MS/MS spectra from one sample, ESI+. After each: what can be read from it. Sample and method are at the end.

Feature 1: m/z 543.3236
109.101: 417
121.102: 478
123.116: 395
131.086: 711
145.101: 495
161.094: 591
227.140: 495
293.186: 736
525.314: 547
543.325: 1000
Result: Precursor loses H2O to 525.314. Small ions: 145.101 C11H13+, 131.086 C10H11+, 123.116 C9H15+, 109.101 C8H13+. Observed at 9.3 min.

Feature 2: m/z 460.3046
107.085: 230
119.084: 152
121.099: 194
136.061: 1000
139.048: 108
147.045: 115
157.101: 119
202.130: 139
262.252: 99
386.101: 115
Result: Tentative composition C27H42NO5+. Another ion of the same compound would help confirm this. Observed at 9.3 min.
Fragment ions: m/z 262.252 C18H32N+; m/z 157.101 C12H13+; m/z 147.045 C9H7O2+; m/z 136.061 C4H10NO4+; m/z 119.084 C9H11+; m/z 107.085 C8H11+

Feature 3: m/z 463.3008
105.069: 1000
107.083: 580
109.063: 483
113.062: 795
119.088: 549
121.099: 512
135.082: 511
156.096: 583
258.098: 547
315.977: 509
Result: Small ions: 105.069 C8H9+. Observed at 9.3 min.

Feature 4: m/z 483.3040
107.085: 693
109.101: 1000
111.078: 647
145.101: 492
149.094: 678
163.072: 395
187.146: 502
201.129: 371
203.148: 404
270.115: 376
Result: Small ions: 145.101 C11H13+, 109.101 C8H13+, 107.085 C8H11+. Observed at 9.4 min.

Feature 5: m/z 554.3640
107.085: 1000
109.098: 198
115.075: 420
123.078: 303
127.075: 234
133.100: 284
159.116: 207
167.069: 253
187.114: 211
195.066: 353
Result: Candidate ion formulas, none certain: C28H53NNaO8+, score 0.08. Small ions: 159.116 C12H15+, 107.085 C8H11+. Observed at 9.4 min.

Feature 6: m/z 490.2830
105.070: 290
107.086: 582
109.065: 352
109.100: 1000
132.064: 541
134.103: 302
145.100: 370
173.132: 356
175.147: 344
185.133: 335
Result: Small ions: 173.132 C13H17+, 132.064 C5H10NO3+, 107.086 C8H11+, 105.070 C8H9+. Observed at 9.4 min.

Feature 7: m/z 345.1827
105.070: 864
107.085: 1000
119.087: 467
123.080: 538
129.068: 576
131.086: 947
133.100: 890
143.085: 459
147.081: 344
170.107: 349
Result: Small ions: 131.086 C10H11+, 105.070 C8H9+. Observed at 9.4 min.

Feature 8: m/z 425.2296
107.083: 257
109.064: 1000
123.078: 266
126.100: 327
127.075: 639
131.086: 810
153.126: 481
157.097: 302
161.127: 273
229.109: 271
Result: Tentative composition C21H38KO6+. Another ion of the same compound would help confirm this. Observed at 9.4 min.
Fragment ions: m/z 153.126 C10H17O+; m/z 131.086 C10H11+; m/z 127.075 C7H11O2+; m/z 109.064 C7H9O+

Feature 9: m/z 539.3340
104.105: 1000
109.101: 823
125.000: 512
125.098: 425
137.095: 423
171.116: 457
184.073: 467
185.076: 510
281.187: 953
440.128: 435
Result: Small ions: 109.101 C8H13+, 104.105 C5H14NO+. Observed at 9.5 min.

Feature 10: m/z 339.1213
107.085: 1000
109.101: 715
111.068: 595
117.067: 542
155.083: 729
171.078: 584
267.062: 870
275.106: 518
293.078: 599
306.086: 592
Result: Precursor loses C2H6O to 293.078, CH2O2 + H2O to 275.106. Small ions: 109.101 C8H13+, 107.085 C8H11+. Observed at 9.5 min.

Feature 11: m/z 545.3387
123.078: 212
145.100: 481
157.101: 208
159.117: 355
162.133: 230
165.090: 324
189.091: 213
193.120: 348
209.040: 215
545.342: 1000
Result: Small ions: 159.117 C12H15+, 157.101 C12H13+. Observed at 9.5 min.

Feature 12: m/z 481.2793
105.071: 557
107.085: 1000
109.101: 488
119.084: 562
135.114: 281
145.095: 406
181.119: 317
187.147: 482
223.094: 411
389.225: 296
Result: Small ions: 109.101 C8H13+, 105.071 C8H9+. Observed at 9.5 min.

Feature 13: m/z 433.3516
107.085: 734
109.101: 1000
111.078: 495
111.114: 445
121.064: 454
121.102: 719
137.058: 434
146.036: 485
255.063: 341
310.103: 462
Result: Small ions: 109.101 C8H13+. Observed at 9.5 min.

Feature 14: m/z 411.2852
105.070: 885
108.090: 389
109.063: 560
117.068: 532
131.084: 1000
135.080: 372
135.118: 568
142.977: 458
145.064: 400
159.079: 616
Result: Small ions: 105.070 C8H9+. Observed at 9.5 min.

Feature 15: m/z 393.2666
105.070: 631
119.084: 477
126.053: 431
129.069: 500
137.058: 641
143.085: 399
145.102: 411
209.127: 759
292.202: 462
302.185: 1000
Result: Small ions: 145.102 C11H13+, 105.070 C8H9+. Observed at 9.5 min.

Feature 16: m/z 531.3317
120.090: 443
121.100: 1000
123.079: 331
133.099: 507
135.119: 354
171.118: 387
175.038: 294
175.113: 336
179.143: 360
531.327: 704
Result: Tentative composition C31H47O7+. Observed at 9.5 min.
Fragment ions: m/z 531.327 C31H47O7+ precursor; m/z 179.143 C12H19O+; m/z 175.038 C10H7O3+; m/z 123.079 C8H11O+

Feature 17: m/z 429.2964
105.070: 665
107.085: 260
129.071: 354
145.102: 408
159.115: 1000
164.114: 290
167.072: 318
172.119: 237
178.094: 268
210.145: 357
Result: Small ions: 145.102 C11H13+, 105.070 C8H9+. Observed at 9.5 min.

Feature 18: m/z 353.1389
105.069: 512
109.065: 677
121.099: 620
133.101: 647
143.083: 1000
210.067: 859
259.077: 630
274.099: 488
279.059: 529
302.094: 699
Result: Small ions: 105.069 C8H9+. Observed at 9.6 min.

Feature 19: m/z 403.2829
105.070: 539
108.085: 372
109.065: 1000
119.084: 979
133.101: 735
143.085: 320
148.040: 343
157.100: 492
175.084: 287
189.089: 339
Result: Tentative composition C25H39O4+. Observed at 9.6 min.
Fragment ions: m/z 189.089 C12H13O2+; m/z 157.100 C12H13+; m/z 143.085 C11H11+; m/z 119.084 C9H11+; m/z 109.065 C7H9O+; m/z 105.070 C8H9+

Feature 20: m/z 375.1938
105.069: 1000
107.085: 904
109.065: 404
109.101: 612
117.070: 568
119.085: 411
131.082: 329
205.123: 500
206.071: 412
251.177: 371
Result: Tentative composition C20H32KO4+. Another ion of the same compound would help confirm this. Observed at 9.6 min.
Fragment ions: m/z 205.123 C13H17O2+; m/z 119.085 C9H11+; m/z 117.070 C9H9+; m/z 109.101 C8H13+; m/z 109.065 C7H9O+; m/z 107.085 C8H11+; m/z 105.069 C8H9+

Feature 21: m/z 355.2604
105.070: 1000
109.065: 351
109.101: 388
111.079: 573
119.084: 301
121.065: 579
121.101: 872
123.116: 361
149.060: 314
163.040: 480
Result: Small ions: 123.116 C9H15+, 109.101 C8H13+, 105.070 C8H9+. Observed at 9.6 min.

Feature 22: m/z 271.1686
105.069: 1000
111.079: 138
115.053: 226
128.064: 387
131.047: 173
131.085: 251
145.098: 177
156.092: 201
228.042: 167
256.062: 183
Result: Tentative composition C18H23O2+. Observed at 9.7 min.
Fragment ions: m/z 131.085 C10H11+; m/z 131.047 C9H7O+; m/z 115.053 C9H7+; m/z 111.079 C7H11O+; m/z 105.069 C8H9+

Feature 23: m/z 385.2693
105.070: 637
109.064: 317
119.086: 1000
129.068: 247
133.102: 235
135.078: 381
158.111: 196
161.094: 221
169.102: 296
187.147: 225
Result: Candidate ion formulas, none certain: C23H38NaO3+, score 0.24. Small ions: 119.086 C9H11+, 105.070 C8H9+. Observed at 9.7 min.

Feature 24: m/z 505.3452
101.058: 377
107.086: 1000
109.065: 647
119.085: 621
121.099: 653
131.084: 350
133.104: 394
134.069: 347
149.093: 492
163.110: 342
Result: Small ions: 119.085 C9H11+, 107.086 C8H11+. Observed at 9.7 min.

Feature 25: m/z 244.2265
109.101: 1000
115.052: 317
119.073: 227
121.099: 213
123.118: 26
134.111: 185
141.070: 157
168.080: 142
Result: Tentative composition C14H30NO2+. Observed at 9.7 min.
Fragment ions: m/z 109.101 C8H13+

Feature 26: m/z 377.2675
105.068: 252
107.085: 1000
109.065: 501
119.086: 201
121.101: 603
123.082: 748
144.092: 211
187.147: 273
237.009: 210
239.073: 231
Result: Tentative composition C23H37O4+. Observed at 9.7 min.
Fragment ions: m/z 187.147 C14H19+; m/z 119.086 C9H11+; m/z 109.065 C7H9O+; m/z 107.085 C8H11+

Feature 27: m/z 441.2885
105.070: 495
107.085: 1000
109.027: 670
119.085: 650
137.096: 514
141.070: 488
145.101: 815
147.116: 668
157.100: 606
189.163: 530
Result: Small ions: 145.101 C11H13+, 141.070 C11H9+, 119.085 C9H11+, 107.085 C8H11+, 105.070 C8H9+. Observed at 9.8 min.

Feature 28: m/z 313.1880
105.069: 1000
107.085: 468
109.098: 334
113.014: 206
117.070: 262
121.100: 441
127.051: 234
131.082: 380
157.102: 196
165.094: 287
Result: Small ions: 117.070 C9H9+, 107.085 C8H11+, 105.069 C8H9+. Observed at 9.8 min.

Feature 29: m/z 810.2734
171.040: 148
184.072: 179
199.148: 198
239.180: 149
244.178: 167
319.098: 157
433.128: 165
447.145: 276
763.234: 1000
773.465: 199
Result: Unknown. Observed at 9.8 min.

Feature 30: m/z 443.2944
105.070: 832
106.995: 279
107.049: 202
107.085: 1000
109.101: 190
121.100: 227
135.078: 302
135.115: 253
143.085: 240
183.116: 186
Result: Small ions: 143.085 C11H11+, 109.101 C8H13+, 107.085 C8H11+, 105.070 C8H9+. Observed at 9.8 min.

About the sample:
Species: Oldenlandia diffusa
Instrument: 6545 Q-TOF LC/MS
Preparation in this study: 50% ethanol extract; LC-Q-TOF (Agilent 6545), positive ion mode, data-dependent acquisition.
Study design: Herbal medicine extract of Oldenlandia diffusa (BHSSC) was prepared with 50% ethanol and profiled by LC-Q-TOF in positive ion mode. Five replicate data-dependent acquisition runs are provided with no comparison groups.
Material: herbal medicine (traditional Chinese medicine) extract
Extract: 50% ethanol
Data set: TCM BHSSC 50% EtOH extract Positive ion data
